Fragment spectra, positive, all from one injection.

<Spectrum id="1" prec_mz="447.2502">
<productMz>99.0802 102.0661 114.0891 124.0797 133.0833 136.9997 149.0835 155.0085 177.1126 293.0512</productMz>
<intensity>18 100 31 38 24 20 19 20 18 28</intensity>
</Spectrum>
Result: Unknown. Elutes at 634 s.

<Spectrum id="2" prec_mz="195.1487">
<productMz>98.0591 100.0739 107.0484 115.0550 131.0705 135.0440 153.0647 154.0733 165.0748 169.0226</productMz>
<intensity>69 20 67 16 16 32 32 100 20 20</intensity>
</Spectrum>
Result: Not annotated. Elutes at 639 s.

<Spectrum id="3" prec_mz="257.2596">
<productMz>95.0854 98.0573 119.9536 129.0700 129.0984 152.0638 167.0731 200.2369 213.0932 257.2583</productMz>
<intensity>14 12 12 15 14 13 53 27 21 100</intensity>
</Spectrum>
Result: Ion formula probably C15H33N2O+. A better scan would help confirm this. Elutes at 667 s.

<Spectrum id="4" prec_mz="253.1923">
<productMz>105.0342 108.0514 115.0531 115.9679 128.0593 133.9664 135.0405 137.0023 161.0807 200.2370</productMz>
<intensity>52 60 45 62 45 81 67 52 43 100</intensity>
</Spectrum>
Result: No annotation. Elutes at 669 s.

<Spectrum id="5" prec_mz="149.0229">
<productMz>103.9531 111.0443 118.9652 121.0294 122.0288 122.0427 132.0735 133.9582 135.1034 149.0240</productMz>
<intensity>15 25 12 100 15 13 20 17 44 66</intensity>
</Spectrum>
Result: The ion is C8H5O3+. Elutes at 868 s.

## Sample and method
Organism: Photorhabdus or Xenorhabdus
Instrument: impact
Preparation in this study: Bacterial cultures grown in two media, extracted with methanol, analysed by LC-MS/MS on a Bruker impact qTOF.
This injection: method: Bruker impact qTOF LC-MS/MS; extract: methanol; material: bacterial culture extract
Study: PhotoXeno Thai screen
Keywords: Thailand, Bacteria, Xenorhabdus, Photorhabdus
